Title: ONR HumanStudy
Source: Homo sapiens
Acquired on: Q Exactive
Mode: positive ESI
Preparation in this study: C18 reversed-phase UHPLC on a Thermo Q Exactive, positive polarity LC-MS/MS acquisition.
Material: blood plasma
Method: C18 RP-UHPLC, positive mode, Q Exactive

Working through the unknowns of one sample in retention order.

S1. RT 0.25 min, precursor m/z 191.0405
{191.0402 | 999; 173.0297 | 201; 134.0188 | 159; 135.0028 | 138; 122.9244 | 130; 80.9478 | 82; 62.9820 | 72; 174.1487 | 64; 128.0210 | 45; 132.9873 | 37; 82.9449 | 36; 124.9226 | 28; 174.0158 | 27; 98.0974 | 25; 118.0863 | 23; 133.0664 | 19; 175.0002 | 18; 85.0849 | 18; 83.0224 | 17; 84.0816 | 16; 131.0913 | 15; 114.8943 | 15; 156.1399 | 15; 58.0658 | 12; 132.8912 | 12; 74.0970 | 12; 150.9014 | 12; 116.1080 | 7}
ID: Mass differences fit H2O to 173.0297.

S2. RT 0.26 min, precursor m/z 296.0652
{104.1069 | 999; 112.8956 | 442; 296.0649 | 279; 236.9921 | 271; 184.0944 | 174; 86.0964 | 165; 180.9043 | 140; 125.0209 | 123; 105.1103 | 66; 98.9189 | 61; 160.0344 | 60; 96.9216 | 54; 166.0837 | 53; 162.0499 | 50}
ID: Ion formula probably C8H20KNO6P+. This ion alone may not settle the call. (p = 0.69).
Fragment ions: 86.0964 C5H12N+; 104.1069 C5H14NO+ (loss of C3H6KO5P); 236.9921 C5H11KO6P+ (loss of C3H9N); 296.0649 C8H20KNO6P+ (precursor)

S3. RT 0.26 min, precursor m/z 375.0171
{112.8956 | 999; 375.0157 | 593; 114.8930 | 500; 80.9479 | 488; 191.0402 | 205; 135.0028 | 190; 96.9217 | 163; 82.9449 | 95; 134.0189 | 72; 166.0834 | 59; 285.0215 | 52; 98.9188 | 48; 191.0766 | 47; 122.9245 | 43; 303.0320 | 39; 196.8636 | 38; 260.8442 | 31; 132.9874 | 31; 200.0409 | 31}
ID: Likely inorganic or metal-containing ion. (p = 0.80)

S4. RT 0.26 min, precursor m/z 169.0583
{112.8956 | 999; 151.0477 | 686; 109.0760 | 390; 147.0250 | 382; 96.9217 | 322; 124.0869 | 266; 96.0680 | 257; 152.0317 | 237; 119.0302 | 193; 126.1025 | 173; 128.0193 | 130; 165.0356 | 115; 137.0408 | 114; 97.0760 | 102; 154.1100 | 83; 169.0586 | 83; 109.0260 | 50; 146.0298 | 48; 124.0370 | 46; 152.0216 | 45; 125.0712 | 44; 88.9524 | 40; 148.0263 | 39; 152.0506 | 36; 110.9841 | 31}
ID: Composition C5H10N2NaO3+; not identified further. Some main peaks are unassigned, so the spectrum may be mixed.

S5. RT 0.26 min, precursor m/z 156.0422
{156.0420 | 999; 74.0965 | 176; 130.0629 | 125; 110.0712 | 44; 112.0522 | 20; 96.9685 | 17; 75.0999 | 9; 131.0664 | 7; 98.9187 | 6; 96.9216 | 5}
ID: Mass differences fit CO2 to 112.0522.

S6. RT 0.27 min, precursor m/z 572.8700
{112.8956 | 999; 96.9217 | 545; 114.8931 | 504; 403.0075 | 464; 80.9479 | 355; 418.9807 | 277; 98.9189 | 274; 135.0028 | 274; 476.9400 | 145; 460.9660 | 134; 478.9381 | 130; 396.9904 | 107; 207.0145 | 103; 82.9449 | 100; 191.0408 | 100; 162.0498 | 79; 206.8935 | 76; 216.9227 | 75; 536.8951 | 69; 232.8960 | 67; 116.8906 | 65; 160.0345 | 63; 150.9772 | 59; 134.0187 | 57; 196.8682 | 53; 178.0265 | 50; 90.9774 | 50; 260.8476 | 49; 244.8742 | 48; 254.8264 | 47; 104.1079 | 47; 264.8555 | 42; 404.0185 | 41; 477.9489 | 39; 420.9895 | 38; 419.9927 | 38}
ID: Likely inorganic or metal-containing ion. (p = 0.80)

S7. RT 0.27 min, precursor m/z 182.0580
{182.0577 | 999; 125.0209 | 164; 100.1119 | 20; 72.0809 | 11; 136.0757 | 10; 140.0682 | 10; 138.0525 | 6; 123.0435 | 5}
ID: Low-mass fragments fit 72.0809 C4H10N+.

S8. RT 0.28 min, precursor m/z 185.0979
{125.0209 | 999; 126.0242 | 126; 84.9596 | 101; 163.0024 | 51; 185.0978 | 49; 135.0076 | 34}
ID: C7H15NNaO3+; most likely C7H15NO3 as [M+Na]+. No structure assigned. What was isolated is the M+1 isotope of that ion. (p = 0.79)

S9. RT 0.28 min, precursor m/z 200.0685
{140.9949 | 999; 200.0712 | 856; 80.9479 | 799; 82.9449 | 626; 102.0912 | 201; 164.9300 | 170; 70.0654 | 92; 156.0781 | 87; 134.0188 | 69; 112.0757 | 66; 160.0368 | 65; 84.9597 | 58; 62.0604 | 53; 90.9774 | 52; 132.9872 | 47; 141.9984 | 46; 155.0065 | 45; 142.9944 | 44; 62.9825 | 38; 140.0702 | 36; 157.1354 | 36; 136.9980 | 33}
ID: Mass differences fit C3H9N to 140.9949, H3PO4 to 102.0912. Low-mass fragments fit 70.0654 C4H8N+, 62.0604 C2H8NO+.

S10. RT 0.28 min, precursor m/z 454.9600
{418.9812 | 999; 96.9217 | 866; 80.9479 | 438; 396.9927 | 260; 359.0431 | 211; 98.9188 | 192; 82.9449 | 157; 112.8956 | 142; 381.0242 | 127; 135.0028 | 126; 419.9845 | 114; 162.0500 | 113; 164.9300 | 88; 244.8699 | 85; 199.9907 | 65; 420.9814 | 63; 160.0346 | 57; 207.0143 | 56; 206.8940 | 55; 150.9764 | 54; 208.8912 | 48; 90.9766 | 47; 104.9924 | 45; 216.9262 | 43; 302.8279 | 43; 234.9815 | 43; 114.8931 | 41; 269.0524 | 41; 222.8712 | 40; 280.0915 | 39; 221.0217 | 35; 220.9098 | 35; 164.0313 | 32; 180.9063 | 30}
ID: Likely inorganic or metal-containing ion. (p = 0.80)

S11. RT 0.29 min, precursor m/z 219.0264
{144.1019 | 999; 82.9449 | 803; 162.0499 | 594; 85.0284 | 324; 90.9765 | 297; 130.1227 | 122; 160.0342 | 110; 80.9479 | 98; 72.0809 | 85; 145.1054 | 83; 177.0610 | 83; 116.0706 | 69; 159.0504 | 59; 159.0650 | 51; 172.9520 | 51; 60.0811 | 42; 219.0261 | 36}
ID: Low-mass fragments fit 85.0284 C4H5O2+. Often a marker: 85.0284 (the acylcarnitine marker); isomers are possible.

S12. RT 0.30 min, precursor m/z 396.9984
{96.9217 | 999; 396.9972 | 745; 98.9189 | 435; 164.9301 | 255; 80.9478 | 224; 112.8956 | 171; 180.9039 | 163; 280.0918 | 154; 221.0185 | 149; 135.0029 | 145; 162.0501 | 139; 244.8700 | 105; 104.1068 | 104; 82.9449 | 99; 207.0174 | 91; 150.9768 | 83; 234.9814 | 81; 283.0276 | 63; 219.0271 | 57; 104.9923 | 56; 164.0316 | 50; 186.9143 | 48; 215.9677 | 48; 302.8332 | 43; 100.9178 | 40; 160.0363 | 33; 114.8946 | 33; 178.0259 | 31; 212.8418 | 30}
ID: Likely inorganic or metal-containing ion. A better scan would help confirm this. (p = 0.63)

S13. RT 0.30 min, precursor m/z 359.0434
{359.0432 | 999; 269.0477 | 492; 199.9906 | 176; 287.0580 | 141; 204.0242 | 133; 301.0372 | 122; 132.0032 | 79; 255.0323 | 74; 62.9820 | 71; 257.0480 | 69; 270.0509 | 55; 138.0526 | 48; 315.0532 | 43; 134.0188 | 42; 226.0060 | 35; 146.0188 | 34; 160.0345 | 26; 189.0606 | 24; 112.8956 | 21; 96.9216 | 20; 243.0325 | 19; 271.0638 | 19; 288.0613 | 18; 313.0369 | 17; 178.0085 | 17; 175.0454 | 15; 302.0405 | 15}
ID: Candidate ion formulas, none certain: C15H11N4O5S+ (90% of fragment height).

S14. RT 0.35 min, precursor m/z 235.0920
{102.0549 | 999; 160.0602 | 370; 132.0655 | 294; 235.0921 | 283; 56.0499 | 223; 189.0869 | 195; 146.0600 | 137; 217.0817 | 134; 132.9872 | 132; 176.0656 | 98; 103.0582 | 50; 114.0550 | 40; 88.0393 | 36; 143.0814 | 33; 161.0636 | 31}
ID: Likely Ethylenediaminetriacetic acid, O=C(O)CNCCN(CC(=O)O)CC(=O)O (C8H14N2O6, [M+H]+). Class: Carboxylic acids and derivatives. (p = 0.70).
Chance of each structure for C8H14N2O6 [M+H]+: Ethylenediaminetriacetic acid, O=C(O)CNCCN(CC(=O)O)CC(=O)O, p=0.70; other, p=0.30
Fragment ions: 56.0499 C3H6N+ (loss of C5H9NO6); 102.0549 C4H8NO2+ (*CCNCC(=O)O); 132.0655 C5H10NO3+ (loss of C3H5NO3); 132.9872 C2HN2O5+ (loss of C6H14O); 160.0602 C6H10NO4+ (*CCN(CC(=O)O)CC(=O)O); 189.0869 C7H13N2O4+ (loss of CH2O2); 217.0817 C8H13N2O5+ (loss of H2O); 235.0921 C8H15N2O6+ (precursor)

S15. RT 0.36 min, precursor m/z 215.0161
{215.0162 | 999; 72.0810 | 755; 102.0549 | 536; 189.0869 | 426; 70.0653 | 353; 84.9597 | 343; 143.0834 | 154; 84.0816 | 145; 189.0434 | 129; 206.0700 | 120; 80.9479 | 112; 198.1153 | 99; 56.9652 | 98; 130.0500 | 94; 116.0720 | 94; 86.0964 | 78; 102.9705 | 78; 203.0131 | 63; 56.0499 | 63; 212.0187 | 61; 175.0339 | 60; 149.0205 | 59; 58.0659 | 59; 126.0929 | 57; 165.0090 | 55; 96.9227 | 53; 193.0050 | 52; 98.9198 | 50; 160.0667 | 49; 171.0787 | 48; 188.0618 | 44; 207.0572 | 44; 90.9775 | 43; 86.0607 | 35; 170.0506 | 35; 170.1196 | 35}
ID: Not annotated.

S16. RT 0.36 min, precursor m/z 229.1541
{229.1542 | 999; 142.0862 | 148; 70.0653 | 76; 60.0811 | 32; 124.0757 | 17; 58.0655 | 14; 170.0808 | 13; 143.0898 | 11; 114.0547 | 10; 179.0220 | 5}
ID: Likely Tmap, CC(C(=O)N1CCCC1C(=O)[O-])[N+](C)(C)C (C11H21N2O3, [M]+). Class: Carboxylic acids and derivatives. (p = 0.71).
Chance of each structure for C11H20N2O3 [M]+: Tmap, CC(C(=O)N1CCCC1C(=O)[O-])[N+](C)(C)C, p=0.71; other, p=0.29
Fragment ions: 58.0655 C3H8N+ (loss of C8H13NO3); 60.0811 C3H10N+ protonated trimethylamine; 70.0653 C4H8N+ pyrrolinium (proline/pyrrolidine immonium); 114.0547 C5H8NO2+ (loss of C6H13NO); 124.0757 C7H10NO+ (loss of C4H11NO2); 142.0862 C7H12NO2+ (loss of C4H9NO); 170.0808 C8H12NO3+ (loss of C3H9N); 229.1542 C11H21N2O3+ (precursor)
